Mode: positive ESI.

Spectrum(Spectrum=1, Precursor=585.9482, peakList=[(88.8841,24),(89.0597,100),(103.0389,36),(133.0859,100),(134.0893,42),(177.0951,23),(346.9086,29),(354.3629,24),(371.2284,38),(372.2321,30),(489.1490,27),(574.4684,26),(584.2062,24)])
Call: Fragments with one fitting formula: 103.0389 C4H7O3+, 89.0597 C4H9O2+. Possible markers: 89.0597 (polyethylene glycol unit). Retention time: 3 s. CE 35.

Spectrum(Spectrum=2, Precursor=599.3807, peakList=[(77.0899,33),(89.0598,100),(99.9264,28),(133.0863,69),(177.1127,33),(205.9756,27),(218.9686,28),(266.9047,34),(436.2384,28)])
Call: Fragment formulas: 177.1127 C8H17O4+, 89.0598 C4H9O2+. Tentative composition C32H55O10+. Estimated probability 0.50. Retention time: 16 s. CE 35.
Ranked candidates for C32H54O10 [M+H]+: CCCCCCCCCCc1ccc(OCC2COCCOCCOCCOCCOCCOCCO2)c(C(=O)O)c1: 0.12 | other: 0.88

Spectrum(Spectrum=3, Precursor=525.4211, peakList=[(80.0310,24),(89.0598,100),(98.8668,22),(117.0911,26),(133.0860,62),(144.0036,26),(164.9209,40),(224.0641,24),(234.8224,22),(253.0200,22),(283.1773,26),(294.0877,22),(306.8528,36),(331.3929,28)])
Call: Fragments with one fitting formula: 117.0911 C6H13O2+, 89.0598 C4H9O2+. Possible markers: 89.0598 (polyethylene glycol unit). The spectrum may be mixed. Retention time: 23 s. CE 35.

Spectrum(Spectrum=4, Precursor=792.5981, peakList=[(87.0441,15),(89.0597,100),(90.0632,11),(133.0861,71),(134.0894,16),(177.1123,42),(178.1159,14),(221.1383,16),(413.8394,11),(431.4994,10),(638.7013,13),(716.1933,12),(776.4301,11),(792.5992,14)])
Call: Fragments with one fitting formula: 89.0597 C4H9O2+, 87.0441 C4H7O2+. Possible markers: 89.0597 (polyethylene glycol unit). The spectrum may be mixed. Retention time: 19 s. CE 35.

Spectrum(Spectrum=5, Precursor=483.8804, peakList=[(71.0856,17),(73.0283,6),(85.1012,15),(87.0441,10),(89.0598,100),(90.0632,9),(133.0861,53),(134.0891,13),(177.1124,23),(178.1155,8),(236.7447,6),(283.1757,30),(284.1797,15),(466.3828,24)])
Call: Fragments with one fitting formula: 89.0598 C4H9O2+, 85.1012 C6H13+, 71.0856 C5H11+. Possible markers: 89.0598 (polyethylene glycol unit). The spectrum may be mixed. Retention time: 20 s. CE 35.

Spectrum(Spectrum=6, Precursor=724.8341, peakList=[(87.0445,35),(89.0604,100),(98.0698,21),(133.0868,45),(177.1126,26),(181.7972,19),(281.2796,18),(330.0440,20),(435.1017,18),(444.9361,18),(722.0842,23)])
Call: Fragments with one fitting formula: 89.0604 C4H9O2+, 87.0445 C4H7O2+. Possible markers: 89.0604 (polyethylene glycol unit). Retention time: 14 s. CE 35.

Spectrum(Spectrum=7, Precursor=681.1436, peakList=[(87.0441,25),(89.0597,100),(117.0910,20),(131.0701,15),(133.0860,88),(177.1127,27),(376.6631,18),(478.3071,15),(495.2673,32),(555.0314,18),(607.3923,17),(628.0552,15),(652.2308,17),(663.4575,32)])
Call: Fragments with one fitting formula: 117.0910 C6H13O2+, 89.0597 C4H9O2+, 87.0441 C4H7O2+. Possible markers: 89.0597 (polyethylene glycol unit). The spectrum may be mixed. Retention time: 4 s. CE 35.

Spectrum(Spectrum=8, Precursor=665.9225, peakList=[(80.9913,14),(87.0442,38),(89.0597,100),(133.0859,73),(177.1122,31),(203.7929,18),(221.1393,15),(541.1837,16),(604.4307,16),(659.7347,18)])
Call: Fragments with one fitting formula: 89.0597 C4H9O2+, 87.0442 C4H7O2+. Possible markers: 89.0597 (polyethylene glycol unit). The spectrum may be mixed. Retention time: 1 s. CE 35.

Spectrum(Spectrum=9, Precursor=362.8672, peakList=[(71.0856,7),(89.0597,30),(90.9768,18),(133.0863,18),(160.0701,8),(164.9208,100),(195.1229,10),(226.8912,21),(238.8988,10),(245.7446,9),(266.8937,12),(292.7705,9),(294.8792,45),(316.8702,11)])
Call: Reads as inorganic or metal-containing ion. Estimated probability 0.80. The spectrum may be mixed. Retention time: 16 s. CE 35.

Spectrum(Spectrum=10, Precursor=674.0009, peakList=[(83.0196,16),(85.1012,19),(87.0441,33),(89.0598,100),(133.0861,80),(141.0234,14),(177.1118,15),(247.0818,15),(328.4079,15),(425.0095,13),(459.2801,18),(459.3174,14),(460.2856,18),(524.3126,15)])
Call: Fragments with one fitting formula: 89.0598 C4H9O2+, 87.0441 C4H7O2+, 85.1012 C6H13+. Possible markers: 89.0598 (polyethylene glycol unit). The spectrum may be mixed. Retention time: 21 s. CE 35.

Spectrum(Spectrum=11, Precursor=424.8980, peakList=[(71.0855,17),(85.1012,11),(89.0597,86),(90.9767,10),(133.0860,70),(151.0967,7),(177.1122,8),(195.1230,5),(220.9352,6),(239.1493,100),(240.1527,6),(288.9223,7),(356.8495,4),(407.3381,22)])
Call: Fragments with one fitting formula: 89.0597 C4H9O2+, 85.1012 C6H13+, 71.0855 C5H11+. Possible markers: 89.0597 (polyethylene glycol unit). The spectrum may be mixed. Retention time: 11 s. CE 35.

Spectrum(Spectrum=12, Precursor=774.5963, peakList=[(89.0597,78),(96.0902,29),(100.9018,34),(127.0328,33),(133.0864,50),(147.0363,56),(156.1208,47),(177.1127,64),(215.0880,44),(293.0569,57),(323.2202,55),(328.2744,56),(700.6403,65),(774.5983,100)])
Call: Tentative composition C39H84NO13+. This scan alone may not settle the call. Retention time: 25 s. CE 35.

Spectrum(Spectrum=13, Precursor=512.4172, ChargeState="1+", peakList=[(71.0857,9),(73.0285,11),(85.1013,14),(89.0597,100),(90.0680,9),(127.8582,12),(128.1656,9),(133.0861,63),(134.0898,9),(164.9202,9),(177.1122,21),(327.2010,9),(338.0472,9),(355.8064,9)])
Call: Fragment formulas: 177.1122 C8H17O4+, 89.0597 C4H9O2+, 85.1013 C6H13+. [M+NH4]+ of C26H54O8; a weak lead is Dodecylheptaglycol, CCCCCCCCCCCCOCCOCCOCCOCCOCCOCCOCCO or something close to it. Estimated probability 0.51. Retention time: 8 s. CE 35.
Ranked candidates for C26H54O8 [M+NH4]+: Dodecylheptaglycol, CCCCCCCCCCCCOCCOCCOCCOCCOCCOCCOCCO: 0.46 | other: 0.54

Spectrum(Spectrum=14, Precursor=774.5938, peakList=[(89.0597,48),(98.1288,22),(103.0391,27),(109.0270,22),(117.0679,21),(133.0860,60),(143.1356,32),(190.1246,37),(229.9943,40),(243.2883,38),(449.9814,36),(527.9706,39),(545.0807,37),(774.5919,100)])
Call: Tentative composition C39H84NO13+. This scan alone may not settle the call. The spectrum may be mixed. Retention time: 4 s. CE 35.

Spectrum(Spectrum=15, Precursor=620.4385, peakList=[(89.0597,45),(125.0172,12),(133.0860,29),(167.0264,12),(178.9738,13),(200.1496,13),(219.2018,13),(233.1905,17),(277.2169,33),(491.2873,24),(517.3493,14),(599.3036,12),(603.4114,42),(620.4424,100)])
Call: Losses from the precursor: NH3 to 603.4114. Fragments with one fitting formula: 89.0597 C4H9O2+. Possible markers: 89.0597 (polyethylene glycol unit). Retention time: 0 s. CE 35.

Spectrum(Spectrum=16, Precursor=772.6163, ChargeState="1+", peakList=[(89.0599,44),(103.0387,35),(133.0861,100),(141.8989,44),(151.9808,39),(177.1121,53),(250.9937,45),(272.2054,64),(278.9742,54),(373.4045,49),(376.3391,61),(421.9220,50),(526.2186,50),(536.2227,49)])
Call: Fragments with one fitting formula: 103.0387 C4H7O3+, 89.0599 C4H9O2+. Possible markers: 89.0599 (polyethylene glycol unit). Retention time: 15 s. CE 35.

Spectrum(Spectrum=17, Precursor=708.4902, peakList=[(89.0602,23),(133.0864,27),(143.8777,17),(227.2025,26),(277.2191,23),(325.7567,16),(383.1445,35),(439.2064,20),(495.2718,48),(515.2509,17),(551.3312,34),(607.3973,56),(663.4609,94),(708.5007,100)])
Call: The ion is C36H70NO12+. This scan alone may not settle the call. Retention time: 24 s. CE 35.

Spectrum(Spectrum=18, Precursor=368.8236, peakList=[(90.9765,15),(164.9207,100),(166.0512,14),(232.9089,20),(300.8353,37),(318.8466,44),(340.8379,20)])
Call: Reads as inorganic or metal-containing ion. Estimated probability 0.80. Retention time: 2 s. CE 35.

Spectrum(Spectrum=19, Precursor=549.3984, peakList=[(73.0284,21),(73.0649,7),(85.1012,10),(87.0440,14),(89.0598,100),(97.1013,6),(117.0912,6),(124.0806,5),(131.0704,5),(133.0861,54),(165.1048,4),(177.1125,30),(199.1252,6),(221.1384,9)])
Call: Fragments with one fitting formula: 89.0598 C4H9O2+, 87.0440 C4H7O2+, 73.0284 C3H5O2+. Possible markers: 89.0598 (polyethylene glycol unit). Retention time: 10 s. CE 35.

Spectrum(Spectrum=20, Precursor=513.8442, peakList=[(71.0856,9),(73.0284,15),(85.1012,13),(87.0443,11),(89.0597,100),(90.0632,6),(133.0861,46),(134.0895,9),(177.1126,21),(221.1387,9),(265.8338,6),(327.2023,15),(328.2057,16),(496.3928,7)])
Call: Fragments with one fitting formula: 89.0597 C4H9O2+, 85.1012 C6H13+, 73.0284 C3H5O2+. Possible markers: 89.0597 (polyethylene glycol unit). Retention time: 20 s. CE 35.

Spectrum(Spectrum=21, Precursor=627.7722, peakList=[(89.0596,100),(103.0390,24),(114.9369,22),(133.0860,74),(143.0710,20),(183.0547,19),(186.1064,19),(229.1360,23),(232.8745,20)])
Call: Fragments with one fitting formula: 103.0390 C4H7O3+, 89.0596 C4H9O2+. Possible markers: 89.0596 (polyethylene glycol unit). The spectrum may be mixed. Retention time: 2 s. CE 35.

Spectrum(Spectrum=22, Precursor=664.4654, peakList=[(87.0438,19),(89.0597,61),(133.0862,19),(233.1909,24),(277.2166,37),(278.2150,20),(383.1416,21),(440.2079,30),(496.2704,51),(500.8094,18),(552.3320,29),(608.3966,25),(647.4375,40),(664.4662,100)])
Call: Losses from the precursor: NH3 to 647.4375. Tentative composition C34H66NO11+. The call may need more than this one scan. Estimated probability 0.54. Retention time: 15 s. CE 35.

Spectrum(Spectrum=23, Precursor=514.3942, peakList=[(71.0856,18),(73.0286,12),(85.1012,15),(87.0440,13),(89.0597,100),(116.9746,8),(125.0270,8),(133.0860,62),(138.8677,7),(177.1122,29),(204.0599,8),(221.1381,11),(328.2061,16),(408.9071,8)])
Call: Fragments with one fitting formula: 89.0597 C4H9O2+, 85.1012 C6H13+, 71.0856 C5H11+. Possible markers: 89.0597 (polyethylene glycol unit). The spectrum may be mixed. Retention time: 2 s. CE 35.

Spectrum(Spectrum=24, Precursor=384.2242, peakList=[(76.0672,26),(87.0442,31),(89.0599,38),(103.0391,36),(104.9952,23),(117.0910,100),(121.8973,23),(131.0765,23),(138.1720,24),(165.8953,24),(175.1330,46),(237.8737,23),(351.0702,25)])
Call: Tentative composition C16H34NO9+. The call may need more than this one scan. Estimated probability 0.64. Retention time: 14 s. CE 35.
Ranked candidates for C16H30O9 [M+NH4]+: CCOC(=O)CCOCCOCCOCCOCCOCC(=O)OC: 0.34 | other: 0.66

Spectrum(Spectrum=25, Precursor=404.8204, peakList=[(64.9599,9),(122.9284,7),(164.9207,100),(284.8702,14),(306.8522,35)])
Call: Reads as inorganic or metal-containing ion. Estimated probability 0.80. Retention time: 12 s. CE 35.

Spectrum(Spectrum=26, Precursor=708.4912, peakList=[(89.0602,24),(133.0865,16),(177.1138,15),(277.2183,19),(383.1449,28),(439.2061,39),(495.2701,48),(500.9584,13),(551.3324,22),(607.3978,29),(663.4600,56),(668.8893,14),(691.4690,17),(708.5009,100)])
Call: Fragments with one fitting formula: 89.0602 C4H9O2+. Possible markers: 89.0602 (polyethylene glycol unit). Retention time: 1 s. CE 35.

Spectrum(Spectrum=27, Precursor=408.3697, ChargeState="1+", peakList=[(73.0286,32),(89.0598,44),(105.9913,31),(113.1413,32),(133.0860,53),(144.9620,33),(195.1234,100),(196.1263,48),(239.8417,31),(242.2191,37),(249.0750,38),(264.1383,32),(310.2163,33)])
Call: Tentative composition C22H50NO5+. The call may need more than this one scan. Retention time: 21 s. CE 35.

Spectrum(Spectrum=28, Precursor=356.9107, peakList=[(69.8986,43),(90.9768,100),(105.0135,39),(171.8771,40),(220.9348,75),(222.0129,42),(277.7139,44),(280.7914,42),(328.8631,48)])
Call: Reads as inorganic or metal-containing ion. Estimated probability 0.65. Retention time: 15 s. CE 35.

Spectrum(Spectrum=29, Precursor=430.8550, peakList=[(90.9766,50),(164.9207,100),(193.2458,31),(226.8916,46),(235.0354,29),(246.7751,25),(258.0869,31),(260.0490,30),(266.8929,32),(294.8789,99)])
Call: Reads as inorganic or metal-containing ion. Estimated probability 0.65. Retention time: 14 s. CE 35.

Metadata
Organism or sample type: Homo sapiens
MS platform: Obitrap ID-X Tribrid
Clinical group: deceased body donor
Decomposition stage: Fresh
Material: tibial bone
Method: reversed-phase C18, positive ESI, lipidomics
Time: 2-10 days (fresh, pre-placement)
Study: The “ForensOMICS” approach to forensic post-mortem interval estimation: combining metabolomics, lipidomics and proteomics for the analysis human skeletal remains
